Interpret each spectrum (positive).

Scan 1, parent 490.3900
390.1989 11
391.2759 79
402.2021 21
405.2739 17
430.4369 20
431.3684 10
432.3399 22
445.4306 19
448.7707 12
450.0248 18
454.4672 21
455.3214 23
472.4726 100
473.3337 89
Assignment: Ion formula probably C30H52NO4+. Some main peaks are unassigned, so the spectrum may be mixed. Retention 86.0 min.

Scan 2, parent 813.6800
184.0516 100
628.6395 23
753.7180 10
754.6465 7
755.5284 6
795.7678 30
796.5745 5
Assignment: Ion formula probably C47H94N2O6P+. This scan alone may not settle the call. Estimated probability 0.51. Retention 86.5 min.
Annotated peaks: m/z 628.6395 C43H82NO+; m/z 754.6465 C45H89NO5P+

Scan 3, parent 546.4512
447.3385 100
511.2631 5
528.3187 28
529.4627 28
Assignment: Ion formula probably C34H60NO4+. This scan alone may not settle the call. Retention 86.0 min.

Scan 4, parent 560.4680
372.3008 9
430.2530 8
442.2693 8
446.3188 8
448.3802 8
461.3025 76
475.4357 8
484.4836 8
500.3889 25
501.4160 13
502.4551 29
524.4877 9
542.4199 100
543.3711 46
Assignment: Ion formula probably C35H62NO4+. This scan alone may not settle the call. Some main peaks are unassigned, so the spectrum may be mixed. Retention 85.7 min.

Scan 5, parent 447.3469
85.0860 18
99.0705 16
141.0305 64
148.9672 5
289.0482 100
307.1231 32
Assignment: Ion formula probably C28H47O4+. This scan alone may not settle the call. Some main peaks are unassigned, so the spectrum may be mixed. Retention 87.4 min.

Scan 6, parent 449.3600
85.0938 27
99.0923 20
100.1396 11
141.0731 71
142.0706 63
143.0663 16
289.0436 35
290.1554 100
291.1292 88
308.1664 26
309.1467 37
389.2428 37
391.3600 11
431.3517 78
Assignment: Neutral losses: H2O to 431.3517. Fragments with one fitting formula: 99.0923 C5H11N2+. Retention 86.4 min.

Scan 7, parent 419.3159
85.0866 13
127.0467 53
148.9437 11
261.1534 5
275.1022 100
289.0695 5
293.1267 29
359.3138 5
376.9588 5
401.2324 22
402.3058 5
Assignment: Ion formula probably C26H43O4+. This scan alone may not settle the call. Some main peaks are unassigned, so the spectrum may be mixed. Retention 87.5 min.

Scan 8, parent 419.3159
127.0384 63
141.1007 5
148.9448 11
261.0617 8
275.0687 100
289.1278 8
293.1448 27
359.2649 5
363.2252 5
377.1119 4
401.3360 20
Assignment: Ion formula probably C26H43O4+. This scan alone may not settle the call. Some main peaks are unassigned, so the spectrum may be mixed. Retention 85.4 min.

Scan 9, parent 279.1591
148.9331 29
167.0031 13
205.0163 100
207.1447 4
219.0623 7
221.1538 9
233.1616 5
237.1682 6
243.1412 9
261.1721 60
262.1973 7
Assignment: Composition C16H23O4+; not identified further. This scan alone may not settle the call. Some main peaks are unassigned, so the spectrum may be mixed. Retention 87.6 min.

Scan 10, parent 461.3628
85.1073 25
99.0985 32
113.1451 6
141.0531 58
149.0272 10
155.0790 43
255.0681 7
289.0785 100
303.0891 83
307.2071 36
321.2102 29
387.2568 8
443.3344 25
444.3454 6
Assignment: Composition C29H49O4+; not identified further. This scan alone may not settle the call. Some main peaks are unassigned, so the spectrum may be mixed. Retention 86.7 min.

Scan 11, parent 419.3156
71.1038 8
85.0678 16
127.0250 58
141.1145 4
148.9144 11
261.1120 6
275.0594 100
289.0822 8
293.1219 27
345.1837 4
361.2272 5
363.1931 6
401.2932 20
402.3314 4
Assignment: Ion formula probably C26H43O4+. This scan alone may not settle the call. Some main peaks are unassigned, so the spectrum may be mixed. Retention 86.4 min.

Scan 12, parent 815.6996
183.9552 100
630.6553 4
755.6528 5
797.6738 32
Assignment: Ion formula probably C47H96N2O6P+. Retention 87.2 min.

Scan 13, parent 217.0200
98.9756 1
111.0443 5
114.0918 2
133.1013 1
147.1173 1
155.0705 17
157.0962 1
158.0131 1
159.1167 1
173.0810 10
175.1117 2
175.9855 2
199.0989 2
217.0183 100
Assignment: No confident match or formula. Retention 86.5 min.

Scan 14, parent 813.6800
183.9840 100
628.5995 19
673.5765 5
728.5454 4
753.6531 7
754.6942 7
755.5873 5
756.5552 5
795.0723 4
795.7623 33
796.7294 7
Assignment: Ion formula probably C47H94N2O6P+. This scan alone may not settle the call. Some main peaks are unassigned, so the spectrum may be mixed. Retention 85.4 min.

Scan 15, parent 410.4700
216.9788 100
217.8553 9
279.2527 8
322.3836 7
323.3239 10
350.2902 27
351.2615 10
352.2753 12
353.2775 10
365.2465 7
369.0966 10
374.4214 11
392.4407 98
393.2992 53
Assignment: Ion formula probably C28H60N+. This scan alone may not settle the call. Retention 87.8 min.

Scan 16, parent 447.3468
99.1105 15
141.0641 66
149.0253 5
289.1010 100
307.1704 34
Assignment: Ion formula probably C28H47O4+. This scan alone may not settle the call. Some main peaks are unassigned, so the spectrum may be mixed. Retention 86.4 min.

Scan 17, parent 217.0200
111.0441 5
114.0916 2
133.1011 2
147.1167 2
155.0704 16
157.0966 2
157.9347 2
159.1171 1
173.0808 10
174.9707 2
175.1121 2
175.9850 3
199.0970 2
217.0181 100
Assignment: Unassigned. Retention 87.5 min.

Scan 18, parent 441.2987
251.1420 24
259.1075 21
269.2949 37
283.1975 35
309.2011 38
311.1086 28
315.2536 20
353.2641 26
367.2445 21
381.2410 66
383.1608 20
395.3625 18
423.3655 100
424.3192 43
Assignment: Ion formula probably C26H42NaO4+. Another ion of the same compound would help confirm this. Retention 86.7 min.

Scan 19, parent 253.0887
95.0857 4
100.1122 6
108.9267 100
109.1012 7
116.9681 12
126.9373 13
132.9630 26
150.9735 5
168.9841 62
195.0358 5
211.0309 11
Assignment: Fragments with one fitting formula: 109.1012 C8H13+. Retention 88.1 min.

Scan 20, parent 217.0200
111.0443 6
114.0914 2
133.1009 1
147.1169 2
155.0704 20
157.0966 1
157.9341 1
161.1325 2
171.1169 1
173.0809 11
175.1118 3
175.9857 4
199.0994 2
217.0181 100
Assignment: Unassigned. Retention 85.4 min.

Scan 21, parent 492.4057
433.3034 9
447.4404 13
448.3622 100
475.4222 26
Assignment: Ion formula probably C30H54NO4+. This scan alone may not settle the call. Some main peaks are unassigned, so the spectrum may be mixed. Retention 87.8 min.

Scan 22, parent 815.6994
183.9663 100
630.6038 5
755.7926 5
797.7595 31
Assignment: Ion formula probably C47H96N2O6P+. This scan alone may not settle the call. Retention 86.1 min.

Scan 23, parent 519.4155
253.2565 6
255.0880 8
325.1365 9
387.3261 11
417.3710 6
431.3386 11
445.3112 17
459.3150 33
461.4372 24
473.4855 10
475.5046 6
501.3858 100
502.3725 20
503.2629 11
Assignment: Ion formula probably C31H55N2O4+. This scan alone may not settle the call. Retention 87.3 min.

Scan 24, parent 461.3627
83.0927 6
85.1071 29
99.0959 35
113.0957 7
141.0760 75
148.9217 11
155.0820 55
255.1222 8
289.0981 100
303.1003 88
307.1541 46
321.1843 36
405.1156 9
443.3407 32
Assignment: Composition C29H49O4+; not identified further. This scan alone may not settle the call. Some main peaks are unassigned, so the spectrum may be mixed. Retention 87.7 min.

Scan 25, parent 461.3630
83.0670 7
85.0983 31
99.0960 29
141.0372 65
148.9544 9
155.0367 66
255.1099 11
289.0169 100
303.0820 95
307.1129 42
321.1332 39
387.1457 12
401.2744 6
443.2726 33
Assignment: Composition C29H49O4+; not identified further. This scan alone may not settle the call. Some main peaks are unassigned, so the spectrum may be mixed. Retention 85.6 min.

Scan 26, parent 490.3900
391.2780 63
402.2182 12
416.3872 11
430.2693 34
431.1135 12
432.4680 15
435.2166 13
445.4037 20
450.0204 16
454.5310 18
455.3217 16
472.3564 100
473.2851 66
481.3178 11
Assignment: Ion formula probably C30H52NO4+. Retention 87.2 min.

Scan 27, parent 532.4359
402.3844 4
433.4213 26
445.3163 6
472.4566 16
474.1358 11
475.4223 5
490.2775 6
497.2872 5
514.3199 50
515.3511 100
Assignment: Ion formula probably C33H58NO4+. This scan alone may not settle the call. Some main peaks are unassigned, so the spectrum may be mixed. Retention 86.1 min.

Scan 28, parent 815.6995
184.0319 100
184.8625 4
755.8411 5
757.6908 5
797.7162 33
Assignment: Likely the lipid SM 42:1;O2 (C47H95N2O6P, [M+H]+). This scan alone may not settle the call. Estimated probability 0.76. Retention 88.2 min.

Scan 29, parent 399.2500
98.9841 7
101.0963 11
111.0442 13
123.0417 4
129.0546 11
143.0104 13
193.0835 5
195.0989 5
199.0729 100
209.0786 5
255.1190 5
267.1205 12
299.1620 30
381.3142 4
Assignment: [M+H]+ of C18H39O7P; probably Tri(butoxyethyl)phosphate, CCCCOCCOP(=O)(OCCOCCCC)OCCOCCCC or a near isomer. Class: Organic phosphoric acids and derivatives. Estimated probability 0.88. Retention 87.1 min.
Candidates for C18H39O7P [M+H]+, with the chance of each: Tri(butoxyethyl)phosphate, CCCCOCCOP(=O)(OCCOCCCC)OCCOCCCC (0.44); none of these (0.56)
Annotated peaks: m/z 98.9841 H4O4P+; m/z 101.0963 C6H13O+; m/z 111.0442 C6H7O2+; m/z 129.0546 C6H9O3+; m/z 143.0104 C2H8O5P+; m/z 199.0729 C6H16O5P+; m/z 299.1620 C12H28O6P+

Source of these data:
Sample origin: Mus musculus
MS platform: LTQ Orbitrap Velos
Preparation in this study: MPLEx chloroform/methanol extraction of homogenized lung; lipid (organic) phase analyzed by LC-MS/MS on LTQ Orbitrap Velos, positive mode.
This injection: material: lung; method: lipidomics LC-MS/MS positive mode, LTQ Orbitrap Velos; time: 4 days
Project: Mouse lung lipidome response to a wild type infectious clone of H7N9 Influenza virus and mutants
